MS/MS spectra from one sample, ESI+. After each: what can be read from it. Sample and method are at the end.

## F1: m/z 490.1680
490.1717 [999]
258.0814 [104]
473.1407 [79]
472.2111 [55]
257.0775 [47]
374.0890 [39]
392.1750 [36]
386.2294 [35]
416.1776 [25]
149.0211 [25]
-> The ion is C24H28NO10+. This scan alone may not settle the call. tR 804 s.

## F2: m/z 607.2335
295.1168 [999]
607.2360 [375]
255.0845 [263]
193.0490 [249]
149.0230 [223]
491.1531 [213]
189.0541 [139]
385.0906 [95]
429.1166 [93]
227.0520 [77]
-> Best ion formula, uncertain: C28H40NaO13+. This scan alone may not settle the call. (p = 0.71). tR 804 s.
Peak assignments: 149.0230 C8H5O3+ | 189.0541 C11H9O3+ | 193.0490 C10H9O4+ | 227.0520 C8H12NaO6+ | 295.1168 C15H19O6+ | 607.2360 precursor

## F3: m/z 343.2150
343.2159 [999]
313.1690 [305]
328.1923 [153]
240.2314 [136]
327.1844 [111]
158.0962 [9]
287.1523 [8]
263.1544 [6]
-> C24H27N2+; most likely C24H26N2 as [M+H]+. No structure assigned. (p = 0.81). tR 806 s.
Chance of each structure for C24H26N2 [M+H]+: CC1=CC(C)(C)Nc2ccc(Cc3ccc4nc(C)cc(C)c4c3)cc21 0.25 | not listed 0.75
Peak assignments: 313.1690 C22H21N2+ loss of C2H6 | 327.1844 C23H23N2+ loss of CH4 | 328.1923 C23H24N2+• | 343.2159 precursor

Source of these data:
Source given for the study: environmental samples
Mass spectrometer: LTQ Orbitrap Elite
Material: bulk seawater dissolved organic matter
Extract: solid phase extraction, PPL 200 mg
Study: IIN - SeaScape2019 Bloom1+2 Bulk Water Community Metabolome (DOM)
